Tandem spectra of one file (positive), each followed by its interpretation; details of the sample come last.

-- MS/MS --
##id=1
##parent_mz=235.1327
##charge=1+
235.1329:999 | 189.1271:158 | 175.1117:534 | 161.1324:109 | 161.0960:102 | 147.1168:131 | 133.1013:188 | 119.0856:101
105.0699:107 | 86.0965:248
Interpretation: Small ions: 161.1324 C12H17+, 147.1168 C11H15+, 133.1013 C10H13+, 119.0856 C9H11+, 105.0699 C8H9+, 86.0965 C5H12N+. Commonly read as 86.0965 (leucine or isoleucine immonium), though other structures fit. No confident formula. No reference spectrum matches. It comes off at 8.7 min.

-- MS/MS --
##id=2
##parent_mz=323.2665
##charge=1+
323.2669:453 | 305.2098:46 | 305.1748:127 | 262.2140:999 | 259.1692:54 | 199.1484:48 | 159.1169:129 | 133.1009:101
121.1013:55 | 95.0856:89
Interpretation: Small ions: 121.1013 C9H13+, 95.0856 C7H11+. No confident formula. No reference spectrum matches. It comes off at 8.7 min.

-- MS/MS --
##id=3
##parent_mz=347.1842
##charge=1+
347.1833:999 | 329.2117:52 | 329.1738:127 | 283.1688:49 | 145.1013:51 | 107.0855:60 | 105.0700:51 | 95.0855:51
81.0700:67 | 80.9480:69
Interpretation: Small ions: 145.1013 C11H13+, 107.0855 C8H11+, 105.0700 C8H9+, 95.0855 C7H11+, 81.0700 C6H9+. No confident formula. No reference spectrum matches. It comes off at 8.8 min.

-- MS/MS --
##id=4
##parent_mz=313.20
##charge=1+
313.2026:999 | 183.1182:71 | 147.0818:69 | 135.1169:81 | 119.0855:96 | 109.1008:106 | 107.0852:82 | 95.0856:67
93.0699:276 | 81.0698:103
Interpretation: Small ions: 135.1169 C10H15+, 119.0855 C9H11+, 109.1008 C8H13+, 107.0852 C8H11+, 95.0856 C7H11+, 93.0699 C7H9+, 81.0698 C6H9+. No confident formula. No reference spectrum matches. It comes off at 8.8 min.

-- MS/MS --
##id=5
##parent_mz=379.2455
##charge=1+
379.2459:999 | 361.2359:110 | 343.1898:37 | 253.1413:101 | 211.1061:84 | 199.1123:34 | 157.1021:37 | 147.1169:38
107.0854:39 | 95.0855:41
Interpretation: Small ions: 157.1021 C12H13+, 147.1169 C11H15+, 107.0854 C8H11+, 95.0855 C7H11+. No confident formula. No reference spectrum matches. It comes off at 8.8 min.

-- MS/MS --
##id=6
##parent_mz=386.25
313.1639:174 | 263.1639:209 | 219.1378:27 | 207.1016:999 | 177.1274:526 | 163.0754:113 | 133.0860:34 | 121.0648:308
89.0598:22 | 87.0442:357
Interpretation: Small ions: 121.0648 C8H9O+, 87.0442 C4H7O2+. No confident formula. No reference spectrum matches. It comes off at 8.8 min.

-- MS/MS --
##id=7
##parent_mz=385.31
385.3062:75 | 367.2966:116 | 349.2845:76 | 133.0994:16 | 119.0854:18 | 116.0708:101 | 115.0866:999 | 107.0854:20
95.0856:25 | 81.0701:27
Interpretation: Small ions: 116.0708 C5H10NO2+, 115.0866 C5H11N2O+. No confident formula. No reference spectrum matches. It comes off at 8.8 min.

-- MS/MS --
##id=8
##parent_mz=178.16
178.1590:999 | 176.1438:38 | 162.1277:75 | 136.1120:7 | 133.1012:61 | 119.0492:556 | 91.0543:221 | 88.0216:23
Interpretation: Small ions: 162.1277 C11H16N+, 133.1012 C10H13+, 91.0543 C7H7+. Commonly read as 91.0543 (benzyl or tropylium), though other structures fit. No confident formula. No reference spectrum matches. It comes off at 8.9 min.

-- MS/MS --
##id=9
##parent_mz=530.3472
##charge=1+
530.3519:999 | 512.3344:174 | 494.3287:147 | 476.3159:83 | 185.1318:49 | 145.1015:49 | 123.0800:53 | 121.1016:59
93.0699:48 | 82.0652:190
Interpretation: Small ions: 145.1015 C11H13+, 121.1016 C9H13+, 93.0699 C7H9+, 82.0652 C5H8N+. No confident formula. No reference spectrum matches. It comes off at 8.9 min.

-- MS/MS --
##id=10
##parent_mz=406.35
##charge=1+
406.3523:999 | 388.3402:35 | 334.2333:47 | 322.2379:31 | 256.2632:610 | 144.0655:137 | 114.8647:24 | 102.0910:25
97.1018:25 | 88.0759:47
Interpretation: Small ions: 144.0655 C6H10NO3+, 88.0759 C4H10NO+. No confident formula. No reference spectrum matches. It comes off at 9.0 min.

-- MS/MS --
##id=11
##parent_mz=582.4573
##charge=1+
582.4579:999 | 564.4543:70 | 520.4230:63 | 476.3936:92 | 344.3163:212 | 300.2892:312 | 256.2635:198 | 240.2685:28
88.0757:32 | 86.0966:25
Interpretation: Small ions: 88.0757 C4H10NO+, 86.0966 C5H12N+. No confident formula. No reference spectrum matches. It comes off at 9.0 min.

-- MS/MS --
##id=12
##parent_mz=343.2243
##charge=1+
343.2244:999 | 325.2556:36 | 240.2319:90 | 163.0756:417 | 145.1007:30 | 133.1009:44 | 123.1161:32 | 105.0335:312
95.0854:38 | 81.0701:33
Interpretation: Small ions: 145.1007 C11H13+, 133.1009 C10H13+, 123.1161 C9H15+, 95.0854 C7H11+, 81.0701 C6H9+. No confident formula. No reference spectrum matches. It comes off at 9.1 min.

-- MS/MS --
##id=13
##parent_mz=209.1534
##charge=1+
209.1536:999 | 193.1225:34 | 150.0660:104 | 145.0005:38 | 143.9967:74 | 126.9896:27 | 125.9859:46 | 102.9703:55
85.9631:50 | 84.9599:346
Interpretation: No confident formula. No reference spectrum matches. It comes off at 9.1 min.

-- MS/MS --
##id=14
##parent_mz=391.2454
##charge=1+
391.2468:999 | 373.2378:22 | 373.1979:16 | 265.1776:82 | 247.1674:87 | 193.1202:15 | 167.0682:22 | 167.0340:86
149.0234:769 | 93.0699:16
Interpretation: No confident formula. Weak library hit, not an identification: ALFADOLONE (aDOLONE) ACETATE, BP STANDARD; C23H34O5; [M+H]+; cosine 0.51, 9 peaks. It comes off at 9.2 min.

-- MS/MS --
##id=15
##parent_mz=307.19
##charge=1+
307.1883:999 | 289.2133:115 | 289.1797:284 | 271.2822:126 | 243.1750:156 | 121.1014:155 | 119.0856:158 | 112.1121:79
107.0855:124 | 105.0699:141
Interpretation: Small ions: 121.1014 C9H13+, 119.0856 C9H11+, 112.1121 C7H14N+, 107.0855 C8H11+, 105.0699 C8H9+. No confident formula. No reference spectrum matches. It comes off at 9.3 min.

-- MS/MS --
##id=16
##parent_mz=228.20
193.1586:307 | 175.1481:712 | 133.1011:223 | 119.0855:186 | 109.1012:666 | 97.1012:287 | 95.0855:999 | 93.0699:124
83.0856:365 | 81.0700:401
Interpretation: No confident formula. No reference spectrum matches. It comes off at 9.4 min.

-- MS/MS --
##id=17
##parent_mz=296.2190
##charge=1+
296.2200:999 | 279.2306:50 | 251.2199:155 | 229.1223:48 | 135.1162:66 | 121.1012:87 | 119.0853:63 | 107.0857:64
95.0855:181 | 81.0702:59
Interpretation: Small ions: 95.0855 C7H11+, 81.0702 C6H9+. No confident formula. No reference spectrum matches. It comes off at 9.4 min.

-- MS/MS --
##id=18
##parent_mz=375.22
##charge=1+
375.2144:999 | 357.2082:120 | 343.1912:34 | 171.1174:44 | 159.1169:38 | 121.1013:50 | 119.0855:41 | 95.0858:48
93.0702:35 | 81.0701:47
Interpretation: Small ions: 171.1174 C13H15+, 159.1169 C12H15+, 121.1013 C9H13+, 119.0855 C9H11+, 95.0858 C7H11+, 93.0702 C7H9+, 81.0701 C6H9+. No confident formula. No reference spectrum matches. It comes off at 9.6 min.

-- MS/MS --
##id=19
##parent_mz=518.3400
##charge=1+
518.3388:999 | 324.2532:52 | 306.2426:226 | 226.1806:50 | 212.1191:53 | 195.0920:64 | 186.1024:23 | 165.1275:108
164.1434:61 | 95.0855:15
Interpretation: Small ions: 165.1275 C11H17O+, 164.1434 C11H18N+, 95.0855 C7H11+. No confident formula. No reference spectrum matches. It comes off at 9.6 min.

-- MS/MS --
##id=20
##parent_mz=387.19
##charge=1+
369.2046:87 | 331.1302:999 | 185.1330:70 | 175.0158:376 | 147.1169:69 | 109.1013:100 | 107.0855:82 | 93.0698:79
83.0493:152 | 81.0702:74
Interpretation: Small ions: 147.1169 C11H15+, 109.1013 C8H13+, 107.0855 C8H11+, 93.0698 C7H9+, 83.0493 C5H7O+, 81.0702 C6H9+. No confident formula. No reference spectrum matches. It comes off at 9.6 min.

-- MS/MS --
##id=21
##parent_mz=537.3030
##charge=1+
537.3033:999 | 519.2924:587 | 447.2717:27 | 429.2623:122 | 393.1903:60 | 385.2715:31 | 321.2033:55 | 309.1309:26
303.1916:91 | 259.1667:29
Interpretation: No confident formula. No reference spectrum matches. It comes off at 9.7 min.

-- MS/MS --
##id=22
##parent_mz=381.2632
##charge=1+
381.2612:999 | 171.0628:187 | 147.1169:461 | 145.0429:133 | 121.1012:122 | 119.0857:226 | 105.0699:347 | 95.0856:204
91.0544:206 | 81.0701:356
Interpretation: Small ions: 147.1169 C11H15+, 121.1012 C9H13+, 119.0857 C9H11+, 105.0699 C8H9+, 95.0856 C7H11+, 91.0544 C7H7+, 81.0701 C6H9+. Commonly read as 91.0544 (benzyl or tropylium), though other structures fit. No confident formula. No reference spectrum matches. It comes off at 9.7 min.

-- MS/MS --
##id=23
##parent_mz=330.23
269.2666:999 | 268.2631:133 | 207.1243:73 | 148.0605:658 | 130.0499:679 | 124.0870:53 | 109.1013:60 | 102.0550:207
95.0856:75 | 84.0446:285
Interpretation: Small ions: 130.0499 C5H8NO3+, 124.0870 C6H10N3+, 109.1013 C8H13+, 102.0550 C4H8NO2+, 95.0856 C7H11+, 84.0446 C4H6NO+. Commonly read as 84.0446 (glutamate or glutamine fragment), though other structures fit. No confident formula. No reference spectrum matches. It comes off at 9.7 min.

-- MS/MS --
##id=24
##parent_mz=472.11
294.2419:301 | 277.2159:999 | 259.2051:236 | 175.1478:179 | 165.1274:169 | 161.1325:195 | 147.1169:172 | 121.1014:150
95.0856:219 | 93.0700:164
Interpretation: Small ions: 161.1325 C12H17+, 147.1169 C11H15+, 121.1014 C9H13+, 95.0856 C7H11+, 93.0700 C7H9+. No confident formula. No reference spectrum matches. It comes off at 9.7 min.

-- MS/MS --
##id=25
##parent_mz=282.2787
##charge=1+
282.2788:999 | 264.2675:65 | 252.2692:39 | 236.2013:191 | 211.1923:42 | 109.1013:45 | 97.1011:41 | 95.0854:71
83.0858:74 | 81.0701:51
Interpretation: Small ions: 109.1013 C8H13+, 97.1011 C7H13+, 95.0854 C7H11+, 83.0858 C6H11+, 81.0701 C6H9+. No confident formula. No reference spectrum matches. It comes off at 9.8 min.

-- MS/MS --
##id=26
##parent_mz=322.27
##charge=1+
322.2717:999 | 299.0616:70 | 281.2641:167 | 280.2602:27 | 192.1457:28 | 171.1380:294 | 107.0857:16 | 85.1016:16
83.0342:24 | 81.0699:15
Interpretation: Small ions: 107.0857 C8H11+, 85.1016 C6H13+, 81.0699 C6H9+. No confident formula. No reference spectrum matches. It comes off at 9.9 min.

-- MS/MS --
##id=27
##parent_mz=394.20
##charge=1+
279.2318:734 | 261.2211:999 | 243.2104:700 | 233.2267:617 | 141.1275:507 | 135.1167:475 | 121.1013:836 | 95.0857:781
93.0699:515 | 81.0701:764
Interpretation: Small ions: 141.1275 C9H17O+, 135.1167 C10H15+, 121.1013 C9H13+, 95.0857 C7H11+, 93.0699 C7H9+, 81.0701 C6H9+. No confident formula. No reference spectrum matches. It comes off at 9.9 min.

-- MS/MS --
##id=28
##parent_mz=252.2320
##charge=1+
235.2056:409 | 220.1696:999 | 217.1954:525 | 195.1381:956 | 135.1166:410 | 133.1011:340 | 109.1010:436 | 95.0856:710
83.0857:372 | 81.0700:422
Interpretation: Small ions: 135.1166 C10H15+, 109.1010 C8H13+, 95.0856 C7H11+, 83.0857 C6H11+, 81.0700 C6H9+. No confident formula. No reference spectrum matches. It comes off at 10.0 min.

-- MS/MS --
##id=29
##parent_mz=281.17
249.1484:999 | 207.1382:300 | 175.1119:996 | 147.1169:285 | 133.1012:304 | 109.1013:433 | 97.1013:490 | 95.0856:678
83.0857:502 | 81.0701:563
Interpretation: Small ions: 147.1169 C11H15+, 133.1012 C10H13+, 109.1013 C8H13+, 97.1013 C7H13+, 95.0856 C7H11+, 83.0857 C6H11+, 81.0701 C6H9+. No confident formula. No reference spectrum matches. It comes off at 10.0 min.

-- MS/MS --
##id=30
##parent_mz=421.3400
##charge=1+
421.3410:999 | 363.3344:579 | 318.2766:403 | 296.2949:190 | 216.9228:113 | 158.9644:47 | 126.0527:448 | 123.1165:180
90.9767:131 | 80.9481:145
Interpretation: Small ions: 123.1165 C9H15+. No confident formula. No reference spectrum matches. It comes off at 10.2 min.

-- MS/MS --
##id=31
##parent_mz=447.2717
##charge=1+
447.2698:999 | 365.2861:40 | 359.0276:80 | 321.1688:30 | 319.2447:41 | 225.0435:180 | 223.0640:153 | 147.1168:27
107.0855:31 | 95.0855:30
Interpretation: Small ions: 147.1168 C11H15+, 107.0855 C8H11+, 95.0855 C7H11+. No confident formula. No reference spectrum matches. It comes off at 10.2 min.

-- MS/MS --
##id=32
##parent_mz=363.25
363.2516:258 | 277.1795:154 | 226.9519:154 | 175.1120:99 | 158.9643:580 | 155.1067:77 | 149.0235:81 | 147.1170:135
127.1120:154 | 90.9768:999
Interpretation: Small ions: 155.1067 C9H15O2+, 147.1170 C11H15+, 127.1120 C8H15O+. No confident formula. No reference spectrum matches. It comes off at 10.3 min.

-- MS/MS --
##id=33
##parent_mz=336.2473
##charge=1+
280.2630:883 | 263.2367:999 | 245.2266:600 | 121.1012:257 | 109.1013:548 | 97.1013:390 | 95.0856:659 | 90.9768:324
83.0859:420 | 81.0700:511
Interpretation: Small ions: 121.1012 C9H13+, 109.1013 C8H13+, 97.1013 C7H13+, 95.0856 C7H11+, 83.0859 C6H11+, 81.0700 C6H9+. No confident formula. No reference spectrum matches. It comes off at 10.3 min.

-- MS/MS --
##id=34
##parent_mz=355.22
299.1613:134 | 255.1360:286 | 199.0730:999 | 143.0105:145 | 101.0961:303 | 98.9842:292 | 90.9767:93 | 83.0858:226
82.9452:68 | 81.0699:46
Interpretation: Small ions: 101.0961 C6H13O+, 83.0858 C6H11+. No confident formula. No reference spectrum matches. It comes off at 10.4 min.

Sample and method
Source given for the study: environmental samples
Mass spectrometer: Q Exactive
Material: coral reef seawater dissolved organic matter
Setting: coral reef
Extract: PPL solid phase extraction
Study: Coral Reef DOM - HRAMP
